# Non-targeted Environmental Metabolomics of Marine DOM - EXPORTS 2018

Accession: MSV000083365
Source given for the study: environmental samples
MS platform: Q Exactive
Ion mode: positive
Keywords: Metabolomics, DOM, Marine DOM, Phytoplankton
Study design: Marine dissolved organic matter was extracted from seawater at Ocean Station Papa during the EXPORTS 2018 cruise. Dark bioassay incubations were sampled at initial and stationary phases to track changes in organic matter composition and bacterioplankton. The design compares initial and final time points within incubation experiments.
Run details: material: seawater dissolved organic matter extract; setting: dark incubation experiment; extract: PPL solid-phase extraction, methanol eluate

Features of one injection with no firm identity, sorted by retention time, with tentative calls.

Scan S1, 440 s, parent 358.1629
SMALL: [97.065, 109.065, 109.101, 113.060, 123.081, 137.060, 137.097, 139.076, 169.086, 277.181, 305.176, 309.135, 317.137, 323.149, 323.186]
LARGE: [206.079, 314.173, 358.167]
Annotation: Precursor loses CO2 to 314.173. By mass alone: 169.086 C9H13O3+, 139.076 C8H11O2+, 137.097 C9H13O+, 113.060 C6H9O2+, 109.101 C8H13+, 109.065 C7H9O+, 97.065 C6H9O+.

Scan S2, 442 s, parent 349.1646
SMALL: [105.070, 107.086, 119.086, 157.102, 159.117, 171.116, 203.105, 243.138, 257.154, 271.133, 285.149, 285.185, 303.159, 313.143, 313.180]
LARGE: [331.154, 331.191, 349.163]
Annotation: Precursor loses H2O to 331.154, 2 H2O to 313.143, CH2O2 to 303.159, CH2O2 + H2O to 285.149. By mass alone: 159.117 C12H15+, 157.102 C12H13+, 119.086 C9H11+, 107.086 C8H11+, 105.070 C8H9+.

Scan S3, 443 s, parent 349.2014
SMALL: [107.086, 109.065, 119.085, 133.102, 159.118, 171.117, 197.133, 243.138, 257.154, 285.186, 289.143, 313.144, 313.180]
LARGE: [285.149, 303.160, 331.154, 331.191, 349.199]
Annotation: Precursor loses H2O to 331.191, 2 H2O to 313.180, C2H6O to 303.160, CH2O2 + H2O to 285.186. By mass alone: 171.117 C13H15+, 133.102 C10H13+, 119.085 C9H11+, 109.065 C7H9O+, 107.086 C8H11+.

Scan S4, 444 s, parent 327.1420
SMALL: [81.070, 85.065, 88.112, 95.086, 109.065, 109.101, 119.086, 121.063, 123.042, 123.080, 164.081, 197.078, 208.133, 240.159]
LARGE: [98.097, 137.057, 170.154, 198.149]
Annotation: Best ion formula, uncertain: C14H24NaO7+. This scan alone may not settle the call. Some main peaks are unassigned, so the spectrum may be mixed.

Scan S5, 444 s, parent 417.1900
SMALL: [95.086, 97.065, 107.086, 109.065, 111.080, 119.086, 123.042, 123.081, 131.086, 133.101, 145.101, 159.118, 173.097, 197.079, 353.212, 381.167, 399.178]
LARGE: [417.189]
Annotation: Best ion formula, uncertain: C23H29O7+. This scan alone may not settle the call.
Peak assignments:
- 417.189 = precursor
- 173.097 = C12H13O+
- 159.118 = C12H15+
- 145.101 = C11H13+
- 133.101 = C10H13+
- 131.086 = C10H11+
- 119.086 = C9H11+
- 111.080 = C7H11O+
- 109.065 = C7H9O+
- 107.086 = C8H11+
- 97.065 = C6H9O+
- 95.086 = C7H11+

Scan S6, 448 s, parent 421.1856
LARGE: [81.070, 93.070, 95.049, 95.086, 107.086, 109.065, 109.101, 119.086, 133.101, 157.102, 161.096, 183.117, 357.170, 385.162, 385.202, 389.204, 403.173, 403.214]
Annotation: Best ion formula, uncertain: C22H29O8+.
Peak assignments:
- 357.170 = C21H25O5+ loss of CH2O2 + H2O
- 183.117 = C14H15+
- 161.096 = C11H13O+
- 157.102 = C12H13+
- 133.101 = C10H13+
- 119.086 = C9H11+
- 109.101 = C8H13+
- 109.065 = C7H9O+
- 107.086 = C8H11+
- 95.086 = C7H11+
- 95.049 = C6H7O+
- 93.070 = C7H9+
- 81.070 = C6H9+

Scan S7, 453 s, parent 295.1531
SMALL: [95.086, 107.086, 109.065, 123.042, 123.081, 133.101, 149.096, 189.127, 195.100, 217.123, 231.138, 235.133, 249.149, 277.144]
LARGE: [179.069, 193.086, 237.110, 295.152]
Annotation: Precursor loses C2H4O2 to 235.133, C6H10O5 to 133.101. By mass alone: 149.096 C10H13O+, 133.101 C10H13+, 109.065 C7H9O+, 107.086 C8H11+, 95.086 C7H11+.

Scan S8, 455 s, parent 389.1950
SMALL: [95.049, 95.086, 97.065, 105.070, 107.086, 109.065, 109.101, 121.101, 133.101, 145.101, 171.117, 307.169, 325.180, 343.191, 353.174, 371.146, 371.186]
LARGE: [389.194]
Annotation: Best ion formula, uncertain: C22H29O6+. This scan alone may not settle the call.
Peak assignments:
- 389.194 = precursor
- 371.186 = C22H27O5+ loss of H2O
- 353.174 = C22H25O4+ loss of 2 H2O
- 343.191 = C21H27O4+ loss of CH2O2
- 325.180 = C21H25O3+ loss of CH2O2 + H2O
- 307.169 = C21H23O2+ loss of CH6O4
- 171.117 = C13H15+
- 145.101 = C11H13+
- 133.101 = C10H13+
- 121.101 = C9H13+
- 109.101 = C8H13+
- 109.065 = C7H9O+
- 107.086 = C8H11+
- 105.070 = C8H9+
- 97.065 = C6H9O+
- 95.086 = C7H11+
- 95.049 = C6H7O+

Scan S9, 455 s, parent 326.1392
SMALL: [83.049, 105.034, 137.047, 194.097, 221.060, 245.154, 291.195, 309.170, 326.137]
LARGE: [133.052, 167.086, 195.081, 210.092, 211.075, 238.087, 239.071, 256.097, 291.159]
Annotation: Best ion formula, uncertain: C19H20NO4+.
Peak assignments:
- 326.137 = precursor
- 256.097 = C15H14NO3+ loss of C4H6O
- 239.071 = C15H11O3+ loss of C4H9NO
- 238.087 = C15H12NO2+ loss of C4H8O2
- 221.060 = C15H9O2+ loss of C4H11NO2
- 211.075 = C14H11O2+ loss of C5H9NO2
- 210.092 = C14H12NO+ loss of C5H8O3
- 195.081 = C14H11O+ loss of C5H9NO3
- 194.097 = C14H12N+ loss of C5H8O4
- 167.086 = C13H11+ loss of C6H9NO4
- 137.047 = C7H7NO2+•
- 133.052 = C8H7NO+•
- 105.034 = C7H5O+
- 83.049 = C5H7O+

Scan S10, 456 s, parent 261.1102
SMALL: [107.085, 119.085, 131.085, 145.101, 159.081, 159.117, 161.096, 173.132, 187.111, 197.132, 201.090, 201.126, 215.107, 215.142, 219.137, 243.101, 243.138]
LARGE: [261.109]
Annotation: C13H18NaO4+; most likely C13H18O4 as [M+Na]+. No structure assigned. This scan alone may not settle the call.
Peak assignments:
- 261.109 = precursor
- 201.090 = C11H14NaO2+ loss of C2H4O2
- 187.111 = C13H15O+ loss of H3NaO3
- 161.096 = C11H13O+ loss of C2H5NaO3
- 159.117 = C12H15+ loss of CH3NaO4
- 159.081 = C11H11O+ loss of C2H7NaO3
- 145.101 = C11H13+ loss of C2H5NaO4
- 131.085 = C10H11+ loss of C3H7NaO4
- 119.085 = C9H11+ loss of C4H7NaO4
- 107.085 = C8H11+ loss of C5H7NaO4

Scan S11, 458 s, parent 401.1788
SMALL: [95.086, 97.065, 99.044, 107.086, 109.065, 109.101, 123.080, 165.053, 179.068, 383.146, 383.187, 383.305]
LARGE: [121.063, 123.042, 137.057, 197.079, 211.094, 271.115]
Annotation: C17H30NaO9+; most likely C17H30O9 as [M+Na]+. No structure assigned. This scan alone may not settle the call.
Peak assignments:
- 271.115 = C11H20NaO6+ loss of C6H10O3
- 211.094 = C9H16NaO4+ loss of C8H14O5
- 197.079 = C8H14NaO4+
- 179.068 = C8H12NaO3+
- 165.053 = C7H10NaO3+
- 137.057 = C6H10NaO2+
- 123.042 = C5H8NaO2+
- 121.063 = C6H10NaO+
- 109.101 = C8H13+
- 109.065 = C7H9O+
- 107.086 = C8H11+
- 99.044 = C5H7O2+
- 97.065 = C6H9O+
- 95.086 = C7H11+

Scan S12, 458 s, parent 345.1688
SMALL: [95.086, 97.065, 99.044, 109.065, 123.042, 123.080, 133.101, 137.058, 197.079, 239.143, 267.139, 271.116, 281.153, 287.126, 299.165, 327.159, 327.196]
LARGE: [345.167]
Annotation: Precursor loses H2O to 327.159, CH2O2 + H2O to 281.153. By mass alone: 133.101 C10H13+, 109.065 C7H9O+, 99.044 C5H7O2+, 97.065 C6H9O+, 95.086 C7H11+.

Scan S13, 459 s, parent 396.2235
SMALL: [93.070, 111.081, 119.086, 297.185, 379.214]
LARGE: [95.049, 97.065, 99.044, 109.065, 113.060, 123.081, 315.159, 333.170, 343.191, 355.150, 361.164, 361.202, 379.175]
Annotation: Best ion formula, uncertain: C17H34NO9+. Another ion of the same compound would help confirm this. Some main peaks are unassigned, so the spectrum may be mixed.

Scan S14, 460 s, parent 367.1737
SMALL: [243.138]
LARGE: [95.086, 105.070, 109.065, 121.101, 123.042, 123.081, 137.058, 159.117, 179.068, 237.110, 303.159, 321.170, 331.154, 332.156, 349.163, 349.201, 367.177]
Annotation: Precursor loses H2O to 349.163. By mass alone: 159.117 C12H15+, 121.101 C9H13+, 109.065 C7H9O+, 105.070 C8H9+, 95.086 C7H11+. Tentative formulas, best first: C17H28NaO7+ (score 0.12, explains 74%).

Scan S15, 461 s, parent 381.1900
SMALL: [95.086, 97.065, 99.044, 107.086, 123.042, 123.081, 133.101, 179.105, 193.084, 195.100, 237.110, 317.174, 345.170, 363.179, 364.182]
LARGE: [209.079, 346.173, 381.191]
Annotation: Best ion formula, uncertain: C20H29O7+. This scan alone may not settle the call.
Peak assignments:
- 381.191 = precursor
- 345.170 = C20H25O5+ loss of 2 H2O
- 317.174 = C19H25O4+ loss of CH2O2 + H2O
- 133.101 = C10H13+
- 107.086 = C8H11+
- 99.044 = C5H7O2+
- 97.065 = C6H9O+
- 95.086 = C7H11+
